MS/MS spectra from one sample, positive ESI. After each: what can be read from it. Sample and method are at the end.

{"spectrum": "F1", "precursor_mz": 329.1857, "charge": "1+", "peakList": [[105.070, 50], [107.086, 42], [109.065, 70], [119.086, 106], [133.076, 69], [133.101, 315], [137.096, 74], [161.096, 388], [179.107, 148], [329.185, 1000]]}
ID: Formula candidates: C19H25N2O3+ 0.59. Top candidate: [M+H]+ of C19H24N2O3. Under C19H25N2O3+: main product ions: 179.107 C11H15O2+, 161.096 C11H13O+, 137.096 C9H13O+, 133.076 C8H9N2+, 119.086 C9H11+, 109.065 C7H9O+, 107.086 C8H11+, 105.070 C8H9+. Retention time: 602 s.

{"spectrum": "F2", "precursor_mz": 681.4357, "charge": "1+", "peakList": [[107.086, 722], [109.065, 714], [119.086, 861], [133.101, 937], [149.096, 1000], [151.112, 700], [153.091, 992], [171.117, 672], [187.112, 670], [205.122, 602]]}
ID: Tentative composition C41H61O8+. This ion alone may not settle the call. Confidence 0.62. Retention time: 629 s.
Peak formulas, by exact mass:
107.086 C8H11+
109.065 C7H9O+
119.086 C9H11+
151.112 C10H15O+
153.091 C9H13O2+
171.117 C13H15+
187.112 C13H15O+
205.122 C13H17O2+

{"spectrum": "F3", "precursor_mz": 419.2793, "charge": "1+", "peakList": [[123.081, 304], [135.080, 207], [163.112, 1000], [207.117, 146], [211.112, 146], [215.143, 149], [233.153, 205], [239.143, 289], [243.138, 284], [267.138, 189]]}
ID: Ion C25H39O5+, likely [M+H]+ of C25H38O5; structure open. Confidence 0.86. Retention time: 633 s.
Peak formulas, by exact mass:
163.112 C11H15O+
207.117 C16H15+
211.112 C15H15O+
215.143 C15H19O+
233.153 C15H21O2+
243.138 C16H19O2+

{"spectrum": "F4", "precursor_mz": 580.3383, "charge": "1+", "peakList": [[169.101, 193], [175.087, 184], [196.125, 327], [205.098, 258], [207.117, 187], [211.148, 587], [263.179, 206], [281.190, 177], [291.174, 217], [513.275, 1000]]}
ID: By mass alone: 169.101 C13H13+. Formula candidates: C33H46N3O6+ 0.45. Retention time: 594 s.

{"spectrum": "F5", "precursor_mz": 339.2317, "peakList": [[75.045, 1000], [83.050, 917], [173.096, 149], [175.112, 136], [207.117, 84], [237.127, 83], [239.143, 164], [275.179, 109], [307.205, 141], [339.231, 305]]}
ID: Tentative composition C23H31O2+. This ion alone may not settle the call. Confidence 0.81. Retention time: 616 s.
Peak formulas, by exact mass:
75.045 C3H7O2+
83.050 C5H7O+
173.096 C12H13O+
175.112 C12H15O+
207.117 C16H15+
237.127 C17H17O+
239.143 C17H19O+
275.179 C21H23+
339.231 C23H31O2+ (precursor)

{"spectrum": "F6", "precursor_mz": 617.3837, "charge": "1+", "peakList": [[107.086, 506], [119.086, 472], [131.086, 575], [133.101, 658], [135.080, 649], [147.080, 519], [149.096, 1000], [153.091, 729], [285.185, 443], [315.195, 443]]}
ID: Formula candidates: C39H53O6+ 0.80. Top candidate: [M+H]+ of C39H52O6. Under C39H53O6+: fragment formulas: 315.195 C20H27O3+, 285.185 C19H25O2+, 153.091 C9H13O2+, 147.080 C10H11O+, 131.086 C10H11+, 119.086 C9H11+, 107.086 C8H11+. Retention time: 602 s.

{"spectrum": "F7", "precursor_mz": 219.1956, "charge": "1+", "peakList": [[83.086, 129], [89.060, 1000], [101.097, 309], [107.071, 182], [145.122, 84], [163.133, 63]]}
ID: [M+H]+ of C12H26O3, probably 1-[2-(2-butoxyethoxy)ethoxy]butane, CCCCOCCOCCOCCCC. Likely class: Organooxygen compounds. Confidence 0.71. Retention time: 596 s.
Ranked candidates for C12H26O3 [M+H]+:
1-[2-(2-butoxyethoxy)ethoxy]butane, CCCCOCCOCCOCCCC: 71%
not listed: 29%
Peak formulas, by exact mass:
83.086 C6H11+
101.097 C6H13O+ (*CCOCCCC)
107.071 C4H11O3+
145.122 C8H17O2+ (*CCOCCOCCCC)
163.133 C8H19O3+ (*OCCOCCOCCCC)

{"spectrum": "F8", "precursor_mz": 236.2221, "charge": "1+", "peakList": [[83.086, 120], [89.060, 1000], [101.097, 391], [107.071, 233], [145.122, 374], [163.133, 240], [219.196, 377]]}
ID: [M+NH4]+ of C12H26O3, probably 1-[2-(2-butoxyethoxy)ethoxy]butane, CCCCOCCOCCOCCCC. Likely class: Organooxygen compounds. Confidence 0.80. Retention time: 596 s.
Ranked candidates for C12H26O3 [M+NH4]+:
1-[2-(2-butoxyethoxy)ethoxy]butane, CCCCOCCOCCOCCCC: 80%
not listed: 20%
Peak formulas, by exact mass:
83.086 C6H11+
101.097 C6H13O+ (*CCOCCCC)
107.071 C4H11O3+
163.133 C8H19O3+ (*OCCOCCOCCCC)
219.196 C12H27O3+

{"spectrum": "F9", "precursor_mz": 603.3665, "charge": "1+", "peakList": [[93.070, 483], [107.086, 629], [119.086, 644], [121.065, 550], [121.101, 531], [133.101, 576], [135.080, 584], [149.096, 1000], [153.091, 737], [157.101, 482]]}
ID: Formula candidates: C31H56O9P+ 0.57; C38H51O6+ 0.34. Top candidate: [M+H]+ of C31H55O9P. Under C31H56O9P+: assigned ions: 157.101 C12H13+, 153.091 C9H13O2+, 121.065 C8H9O+, 119.086 C9H11+, 107.086 C8H11+, 93.070 C7H9+. Retention time: 630 s.

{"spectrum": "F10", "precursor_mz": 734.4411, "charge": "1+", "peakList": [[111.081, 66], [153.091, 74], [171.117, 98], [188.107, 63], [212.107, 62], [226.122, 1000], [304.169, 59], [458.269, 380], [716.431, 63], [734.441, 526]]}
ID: Formula candidates: C47H60NO6+ 0.58. Top candidate: [M+H]+ of C47H59NO6. Under C47H60NO6+: peaks explained: 716.431 C47H58NO5+, 458.269 C30H36NO3+, 304.169 C21H22NO+, 226.122 C15H16NO+, 212.107 C14H14NO+, 188.107 C12H14NO+, 171.117 C13H15+, 153.091 C9H13O2+, 111.081 C7H11O+. Retention time: 629 s.

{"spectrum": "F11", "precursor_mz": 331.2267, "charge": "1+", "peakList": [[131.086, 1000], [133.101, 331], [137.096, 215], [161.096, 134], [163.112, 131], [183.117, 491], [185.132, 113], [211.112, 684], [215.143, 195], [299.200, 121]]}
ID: Ion C21H31O3+, likely [M+H]+ of C21H30O3; structure open. Confidence 0.86. Retention time: 609 s.
Peak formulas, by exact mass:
131.086 C10H11+
137.096 C9H13O+
161.096 C11H13O+
163.112 C11H15O+
183.117 C14H15+
185.132 C14H17+
215.143 C15H19O+

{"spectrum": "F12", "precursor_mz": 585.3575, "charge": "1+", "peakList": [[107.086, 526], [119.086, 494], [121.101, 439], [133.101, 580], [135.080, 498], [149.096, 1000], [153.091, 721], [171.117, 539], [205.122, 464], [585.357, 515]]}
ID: Formula candidates: C38H49O5+ 0.88. Under C38H49O5+: fragment formulas: 205.122 C13H17O2+, 171.117 C13H15+, 153.091 C9H13O2+, 119.086 C9H11+, 107.086 C8H11+. Retention time: 631 s.

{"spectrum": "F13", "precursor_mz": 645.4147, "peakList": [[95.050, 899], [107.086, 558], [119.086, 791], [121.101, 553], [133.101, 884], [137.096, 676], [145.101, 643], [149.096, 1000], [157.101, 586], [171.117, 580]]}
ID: Tentative composition C41H57O6+. Confidence 0.82. Retention time: 606 s.
Peak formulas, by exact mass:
95.050 C6H7O+
107.086 C8H11+
119.086 C9H11+
137.096 C9H13O+
157.101 C12H13+
171.117 C13H15+

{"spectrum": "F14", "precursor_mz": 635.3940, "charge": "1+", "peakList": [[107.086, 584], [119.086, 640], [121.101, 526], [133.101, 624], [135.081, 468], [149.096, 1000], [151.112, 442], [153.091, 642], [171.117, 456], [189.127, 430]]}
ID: Formula candidates: C39H55O7+ 0.77. Top candidate: [M+H]+ of C39H54O7. Under C39H55O7+: fragments: 189.127 C13H17O+, 171.117 C13H15+, 153.091 C9H13O2+, 151.112 C10H15O+, 119.086 C9H11+, 107.086 C8H11+. Retention time: 607 s.

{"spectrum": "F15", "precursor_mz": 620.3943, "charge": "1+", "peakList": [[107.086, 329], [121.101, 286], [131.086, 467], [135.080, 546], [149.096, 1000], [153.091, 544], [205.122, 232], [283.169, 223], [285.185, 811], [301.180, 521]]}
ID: Tentative composition C38H54NO6+. Confidence 0.75. Retention time: 592 s.
Peak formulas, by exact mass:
107.086 C8H11+
131.086 C10H11+
153.091 C9H13O2+
205.122 C13H17O2+
283.169 C19H23O2+
285.185 C19H25O2+
301.180 C19H25O3+

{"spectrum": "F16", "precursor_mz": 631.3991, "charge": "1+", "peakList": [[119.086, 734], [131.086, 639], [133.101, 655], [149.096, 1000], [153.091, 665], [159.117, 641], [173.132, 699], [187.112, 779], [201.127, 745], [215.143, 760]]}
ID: Tentative composition C40H55O6+. Confidence 0.52. Retention time: 626 s.
Peak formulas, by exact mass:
119.086 C9H11+
131.086 C10H11+
153.091 C9H13O2+
159.117 C12H15+
173.132 C13H17+
187.112 C13H15O+
201.127 C14H17O+
215.143 C15H19O+

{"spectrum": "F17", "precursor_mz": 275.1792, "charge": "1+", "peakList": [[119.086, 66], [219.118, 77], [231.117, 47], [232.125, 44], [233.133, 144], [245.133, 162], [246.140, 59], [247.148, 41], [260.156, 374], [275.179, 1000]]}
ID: Tentative composition C21H23+. This ion alone may not settle the call. Confidence 0.83. Retention time: 613 s.
Peak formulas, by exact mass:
119.086 C9H11+
219.118 C17H15+
231.117 C18H15+
232.125 C18H16+•
233.133 C18H17+
245.133 C19H17+
246.140 C19H18+•
247.148 C19H19+
260.156 C20H20+•
275.179 C21H23+ (precursor)

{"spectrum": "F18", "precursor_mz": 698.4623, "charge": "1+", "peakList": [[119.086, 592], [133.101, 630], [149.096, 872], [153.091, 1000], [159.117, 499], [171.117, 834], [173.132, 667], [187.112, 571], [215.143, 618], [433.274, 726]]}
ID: Ion C41H64NO8+, likely [M+NH4]+ of C41H60O8; structure open. Confidence 0.82. Retention time: 621 s.
Peak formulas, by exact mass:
119.086 C9H11+
153.091 C9H13O2+
159.117 C12H15+
171.117 C13H15+
173.132 C13H17+
187.112 C13H15O+
215.143 C15H19O+
433.274 C29H37O3+

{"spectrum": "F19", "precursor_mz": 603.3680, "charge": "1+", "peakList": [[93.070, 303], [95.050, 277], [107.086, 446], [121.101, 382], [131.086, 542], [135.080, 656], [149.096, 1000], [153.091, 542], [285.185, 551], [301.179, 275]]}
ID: Tentative composition C38H51O6+. This ion alone may not settle the call. Confidence 0.74. Retention time: 592 s.
Peak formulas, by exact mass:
93.070 C7H9+
95.050 C6H7O+
107.086 C8H11+
131.086 C10H11+
153.091 C9H13O2+
285.185 C19H25O2+
301.179 C19H25O3+

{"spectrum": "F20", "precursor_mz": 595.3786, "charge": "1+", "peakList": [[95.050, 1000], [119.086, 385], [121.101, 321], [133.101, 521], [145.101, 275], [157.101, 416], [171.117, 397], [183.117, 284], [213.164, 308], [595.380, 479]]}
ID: Tentative composition C40H51O4+. Confidence 0.88. Retention time: 619 s.
Peak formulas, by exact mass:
95.050 C6H7O+
119.086 C9H11+
157.101 C12H13+
171.117 C13H15+
183.117 C14H15+
213.164 C16H21+
595.380 C40H51O4+ (precursor)

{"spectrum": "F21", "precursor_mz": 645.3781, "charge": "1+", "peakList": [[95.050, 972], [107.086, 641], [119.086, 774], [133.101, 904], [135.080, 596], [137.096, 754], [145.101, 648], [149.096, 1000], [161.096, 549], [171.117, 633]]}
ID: Tentative composition C40H53O7+. Confidence 0.53. Retention time: 605 s.
Peak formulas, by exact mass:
95.050 C6H7O+
107.086 C8H11+
119.086 C9H11+
137.096 C9H13O+
161.096 C11H13O+
171.117 C13H15+

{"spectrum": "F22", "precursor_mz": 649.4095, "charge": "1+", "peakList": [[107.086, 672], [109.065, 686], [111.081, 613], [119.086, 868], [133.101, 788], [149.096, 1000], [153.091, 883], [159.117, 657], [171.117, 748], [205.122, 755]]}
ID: Tentative composition C40H57O7+. Confidence 0.77. Retention time: 626 s.
Peak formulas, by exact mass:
107.086 C8H11+
109.065 C7H9O+
111.081 C7H11O+
119.086 C9H11+
153.091 C9H13O2+
159.117 C12H15+
171.117 C13H15+
205.122 C13H17O2+

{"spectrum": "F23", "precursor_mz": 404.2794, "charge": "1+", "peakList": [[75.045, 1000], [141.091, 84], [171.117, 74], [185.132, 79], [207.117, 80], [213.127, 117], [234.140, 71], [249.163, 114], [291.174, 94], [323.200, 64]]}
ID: By mass alone: 171.117 C13H15+, 141.091 C8H13O2+. Retention time: 626 s.

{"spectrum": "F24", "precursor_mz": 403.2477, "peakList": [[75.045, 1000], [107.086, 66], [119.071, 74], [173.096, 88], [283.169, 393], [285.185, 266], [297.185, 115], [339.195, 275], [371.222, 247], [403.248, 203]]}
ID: Ion C24H35O5+, likely [M+H]+ of C24H34O5; structure open. Confidence 0.84. Retention time: 628 s.
Peak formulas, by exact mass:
75.045 C3H7O2+
107.086 C8H11+
119.071 C5H11O3+
173.096 C12H13O+
283.169 C19H23O2+
285.185 C19H25O2+
297.185 C20H25O2+
339.195 C22H27O3+
371.222 C23H31O4+
403.248 C24H35O5+ (precursor)

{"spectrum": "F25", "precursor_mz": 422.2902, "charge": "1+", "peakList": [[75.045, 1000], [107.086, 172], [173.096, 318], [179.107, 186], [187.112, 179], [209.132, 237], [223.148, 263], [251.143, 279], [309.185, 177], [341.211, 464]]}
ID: Ion C24H40NO5+, likely [M+NH4]+ of C24H36O5; structure open. Confidence 0.84. Retention time: 606 s.
Peak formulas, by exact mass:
75.045 C3H7O2+
107.086 C8H11+
173.096 C12H13O+
179.107 C11H15O2+
187.112 C13H15O+
209.132 C16H17+
223.148 C17H19+
309.185 C21H25O2+
341.211 C22H29O3+

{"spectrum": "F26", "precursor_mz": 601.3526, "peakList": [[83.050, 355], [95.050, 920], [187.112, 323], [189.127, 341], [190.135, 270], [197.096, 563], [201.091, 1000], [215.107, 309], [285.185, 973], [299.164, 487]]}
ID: Tentative composition C38H49O6+. Confidence 0.56. Retention time: 603 s.
Peak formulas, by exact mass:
83.050 C5H7O+
95.050 C6H7O+
187.112 C13H15O+
189.127 C13H17O+
190.135 C13H18O+•
197.096 C14H13O+
201.091 C13H13O2+
215.107 C14H15O2+
285.185 C19H25O2+
299.164 C19H23O3+

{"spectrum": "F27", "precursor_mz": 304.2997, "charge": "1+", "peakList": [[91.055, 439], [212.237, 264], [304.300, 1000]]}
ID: [M]+ of C21H38N: Benzododecinium, CCCCCCCCCCCC[N+](C)(C)Cc1ccccc1, or an isomer much like it. Likely class: Benzene and substituted derivatives. Confidence 0.97. Retention time: 613 s.
Ranked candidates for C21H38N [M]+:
Benzododecinium, CCCCCCCCCCCC[N+](C)(C)Cc1ccccc1: 97%
not listed: 3%
Peak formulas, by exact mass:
91.055 C7H7+
212.237 C14H30N+
304.300 C21H38N+ (precursor)

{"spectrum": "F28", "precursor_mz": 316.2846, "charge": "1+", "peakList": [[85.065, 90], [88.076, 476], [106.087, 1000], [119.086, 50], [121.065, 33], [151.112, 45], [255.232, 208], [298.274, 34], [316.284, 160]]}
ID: Likely N,N-bis(2-hydroxyethyl)tetradecanamide, CCCCCCCCCCCCCC(=O)N(CCO)CCO or a close isomer (C18H37NO3, [M+H]+). Likely class: Fatty Acyls. Confidence 0.71. Retention time: 623 s.
Ranked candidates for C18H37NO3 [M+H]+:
N,N-bis(2-hydroxyethyl)tetradecanamide, CCCCCCCCCCCCCC(=O)N(CCO)CCO: 71%
not listed: 29%
Peak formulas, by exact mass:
85.065 C5H9O+
88.076 C4H10NO+
106.087 C4H12NO2+
119.086 C9H11+
151.112 C10H15O+
255.232 C16H31O2+
316.284 C18H38NO3+ (precursor)

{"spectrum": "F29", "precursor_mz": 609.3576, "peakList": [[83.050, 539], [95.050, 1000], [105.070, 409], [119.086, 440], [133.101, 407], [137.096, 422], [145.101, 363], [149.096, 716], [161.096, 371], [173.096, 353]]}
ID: By mass alone: 137.096 C9H13O+, 119.086 C9H11+, 105.070 C8H9+, 95.050 C6H7O+. Retention time: 613 s.

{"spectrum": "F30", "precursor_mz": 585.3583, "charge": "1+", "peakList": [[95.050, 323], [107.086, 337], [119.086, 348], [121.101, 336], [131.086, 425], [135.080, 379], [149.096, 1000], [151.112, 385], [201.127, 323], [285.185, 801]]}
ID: By mass alone: 151.112 C10H15O+, 131.086 C10H11+, 119.086 C9H11+, 107.086 C8H11+, 95.050 C6H7O+. Formula candidates: C38H49O5+ 0.48. Retention time: 590 s.

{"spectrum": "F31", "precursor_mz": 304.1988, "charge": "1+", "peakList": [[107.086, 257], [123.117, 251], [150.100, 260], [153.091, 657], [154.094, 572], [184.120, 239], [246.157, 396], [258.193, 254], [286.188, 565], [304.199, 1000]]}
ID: Precursor loses H2O to 286.188, CH2O2 to 258.193. By mass alone: 153.091 C9H13O2+, 123.117 C9H15+, 107.086 C8H11+. Retention time: 591 s.

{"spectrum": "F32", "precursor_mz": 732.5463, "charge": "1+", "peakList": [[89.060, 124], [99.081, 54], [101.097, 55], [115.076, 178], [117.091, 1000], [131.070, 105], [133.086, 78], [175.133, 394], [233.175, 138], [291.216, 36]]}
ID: [M+NH4]+ of C36H74O13; best candidate, uncertain: PPG (12), CC(O)COC(C)COC(C)COC(C)COC(C)COC(C)COC(C)COC(C)COC(C)COC(C)COC(C)COC(C)CO. Likely class: Organooxygen compounds. Confidence 0.68. Retention time: 591 s.
Ranked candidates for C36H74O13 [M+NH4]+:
PPG (12), CC(O)COC(C)COC(C)COC(C)COC(C)COC(C)COC(C)COC(C)COC(C)COC(C)COC(C)COC(C)CO: 68%
OCCCOCCCOCCCOCCCOCCCOCCCOCCCOCCCOCCCOCCCOCCCOCCCO: 5%
not listed: 27%
Peak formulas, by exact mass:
89.060 C4H9O2+
99.081 C6H11O+
101.097 C6H13O+
115.076 C6H11O2+
117.091 C6H13O2+
131.070 C6H11O3+
175.133 C9H19O3+
233.175 C12H25O4+

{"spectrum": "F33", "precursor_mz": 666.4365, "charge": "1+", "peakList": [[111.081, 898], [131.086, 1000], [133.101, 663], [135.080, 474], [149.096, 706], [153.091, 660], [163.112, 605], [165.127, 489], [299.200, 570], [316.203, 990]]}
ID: Tentative composition C40H60NO7+. This ion alone may not settle the call. Confidence 0.71. Retention time: 610 s.
Peak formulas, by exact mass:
111.081 C7H11O+
131.086 C10H11+
153.091 C9H13O2+
163.112 C11H15O+
165.127 C11H17O+
299.200 C20H27O2+
316.203 C20H28O3+•

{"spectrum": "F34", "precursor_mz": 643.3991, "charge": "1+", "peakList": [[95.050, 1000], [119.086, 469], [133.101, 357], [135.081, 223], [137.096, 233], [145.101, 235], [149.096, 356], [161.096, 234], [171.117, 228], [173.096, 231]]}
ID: By mass alone: 171.117 C13H15+, 137.096 C9H13O+, 119.086 C9H11+. Retention time: 625 s.

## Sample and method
Study organism: Bacillariophyta
Instrument: Q Exactive
Preparation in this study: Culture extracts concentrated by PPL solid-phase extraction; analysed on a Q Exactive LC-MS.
Extract: PPL solid-phase extraction
Dataset: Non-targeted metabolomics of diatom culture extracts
